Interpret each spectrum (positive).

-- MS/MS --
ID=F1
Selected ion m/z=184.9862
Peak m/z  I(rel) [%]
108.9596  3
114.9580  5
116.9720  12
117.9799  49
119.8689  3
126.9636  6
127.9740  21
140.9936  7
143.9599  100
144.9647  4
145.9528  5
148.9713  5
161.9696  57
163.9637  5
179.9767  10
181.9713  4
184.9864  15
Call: Likely inorganic or metal-containing ion. Retention time: 13.2 min.

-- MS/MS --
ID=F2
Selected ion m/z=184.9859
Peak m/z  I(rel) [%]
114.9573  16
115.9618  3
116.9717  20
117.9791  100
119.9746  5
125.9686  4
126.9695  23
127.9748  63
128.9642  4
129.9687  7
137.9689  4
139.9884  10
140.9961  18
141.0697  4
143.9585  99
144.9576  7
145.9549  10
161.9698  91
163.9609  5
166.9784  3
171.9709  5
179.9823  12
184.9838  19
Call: Likely inorganic or metal-containing ion. Retention time: 13.3 min.

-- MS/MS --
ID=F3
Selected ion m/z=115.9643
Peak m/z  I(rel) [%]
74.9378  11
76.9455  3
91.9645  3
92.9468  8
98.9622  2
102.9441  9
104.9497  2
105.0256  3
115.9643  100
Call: Likely nickel adduct ion: NiC2H4NO+. Retention time: 13.3 min.

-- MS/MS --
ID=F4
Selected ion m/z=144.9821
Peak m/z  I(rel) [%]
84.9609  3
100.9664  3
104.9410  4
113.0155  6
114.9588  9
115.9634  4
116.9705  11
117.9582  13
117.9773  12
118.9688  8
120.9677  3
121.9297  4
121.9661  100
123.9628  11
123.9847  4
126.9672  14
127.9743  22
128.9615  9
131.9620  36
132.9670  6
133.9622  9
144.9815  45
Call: Likely inorganic or metal-containing ion. Retention time: 13.3 min.

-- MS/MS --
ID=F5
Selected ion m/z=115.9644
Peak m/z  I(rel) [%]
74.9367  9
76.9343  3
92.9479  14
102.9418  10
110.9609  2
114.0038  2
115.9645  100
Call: Likely inorganic or metal-containing ion. Retention time: 13.3 min.

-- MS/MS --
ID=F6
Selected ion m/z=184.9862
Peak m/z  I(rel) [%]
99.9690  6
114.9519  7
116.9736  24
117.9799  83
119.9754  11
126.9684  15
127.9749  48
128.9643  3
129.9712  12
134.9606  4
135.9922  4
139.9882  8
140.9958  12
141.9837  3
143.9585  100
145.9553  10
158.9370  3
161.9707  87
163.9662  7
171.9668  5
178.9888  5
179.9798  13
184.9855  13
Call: Likely inorganic or metal-containing ion. Retention time: 13.3 min.

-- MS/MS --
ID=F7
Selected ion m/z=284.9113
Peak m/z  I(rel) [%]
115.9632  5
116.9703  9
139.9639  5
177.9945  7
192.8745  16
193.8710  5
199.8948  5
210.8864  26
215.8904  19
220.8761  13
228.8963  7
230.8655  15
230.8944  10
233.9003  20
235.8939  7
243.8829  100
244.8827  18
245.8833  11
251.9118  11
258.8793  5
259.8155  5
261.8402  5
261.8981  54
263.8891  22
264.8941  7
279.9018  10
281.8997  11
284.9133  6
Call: Likely inorganic or metal-containing ion. Retention time: 13.3 min.

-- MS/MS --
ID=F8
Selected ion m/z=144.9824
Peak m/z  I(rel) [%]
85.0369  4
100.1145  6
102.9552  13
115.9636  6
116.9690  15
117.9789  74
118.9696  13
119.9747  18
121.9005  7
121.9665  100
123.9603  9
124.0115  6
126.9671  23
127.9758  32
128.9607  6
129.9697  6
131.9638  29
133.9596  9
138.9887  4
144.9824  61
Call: Likely inorganic or metal-containing ion. Retention time: 13.3 min.

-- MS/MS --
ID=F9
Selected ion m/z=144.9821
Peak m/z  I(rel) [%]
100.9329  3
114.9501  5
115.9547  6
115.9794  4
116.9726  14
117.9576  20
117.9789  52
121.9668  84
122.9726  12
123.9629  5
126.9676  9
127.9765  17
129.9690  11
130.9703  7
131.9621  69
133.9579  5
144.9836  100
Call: Likely inorganic or metal-containing ion. Retention time: 13.3 min.

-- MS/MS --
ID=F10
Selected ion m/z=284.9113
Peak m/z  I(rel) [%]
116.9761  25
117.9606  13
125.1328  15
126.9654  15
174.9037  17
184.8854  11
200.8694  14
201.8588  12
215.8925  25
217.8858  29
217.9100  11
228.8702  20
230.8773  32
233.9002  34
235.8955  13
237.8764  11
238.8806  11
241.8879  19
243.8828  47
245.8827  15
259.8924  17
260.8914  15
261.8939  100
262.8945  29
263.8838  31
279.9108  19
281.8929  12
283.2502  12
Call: Likely inorganic or metal-containing ion. Retention time: 13.3 min.

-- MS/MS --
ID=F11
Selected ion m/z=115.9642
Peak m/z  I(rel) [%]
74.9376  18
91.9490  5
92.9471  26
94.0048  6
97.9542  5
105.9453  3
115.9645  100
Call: Likely inorganic or metal-containing ion. Retention time: 13.3 min.

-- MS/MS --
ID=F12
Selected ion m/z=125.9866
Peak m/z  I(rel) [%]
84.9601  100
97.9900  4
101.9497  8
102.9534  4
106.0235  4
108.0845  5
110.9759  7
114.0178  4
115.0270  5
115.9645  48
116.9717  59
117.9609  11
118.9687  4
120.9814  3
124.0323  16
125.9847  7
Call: Likely inorganic or metal-containing ion. Retention time: 13.4 min.

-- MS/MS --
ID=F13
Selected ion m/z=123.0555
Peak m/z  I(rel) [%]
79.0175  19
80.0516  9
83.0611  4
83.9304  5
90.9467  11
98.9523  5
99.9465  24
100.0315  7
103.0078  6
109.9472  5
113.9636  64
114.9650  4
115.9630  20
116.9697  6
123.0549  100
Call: Best ion formula, uncertain: C6H7N2O+. This spectrum alone may not be enough to confirm it. Retention time: 13.4 min.

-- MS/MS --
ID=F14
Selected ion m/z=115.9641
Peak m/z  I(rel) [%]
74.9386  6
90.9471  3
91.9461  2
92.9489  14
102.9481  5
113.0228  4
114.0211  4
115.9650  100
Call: Likely nickel adduct ion: NiC2H4NO+. Retention time: 13.4 min.

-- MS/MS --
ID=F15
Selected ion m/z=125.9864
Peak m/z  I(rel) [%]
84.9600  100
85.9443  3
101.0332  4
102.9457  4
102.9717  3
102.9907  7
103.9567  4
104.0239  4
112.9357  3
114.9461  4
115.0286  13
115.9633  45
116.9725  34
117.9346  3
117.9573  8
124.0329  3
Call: Likely inorganic or metal-containing ion. Retention time: 13.4 min.

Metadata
Species: Mus musculus
Instrument: Bruker impact HD (Q-TOF)
Study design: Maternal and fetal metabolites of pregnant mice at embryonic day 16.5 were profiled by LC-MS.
Time: embryonic day 16.5
Title: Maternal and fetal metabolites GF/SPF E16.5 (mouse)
Tags: Fetomaternal, Germ-Free, Pregnancy, Microbiome
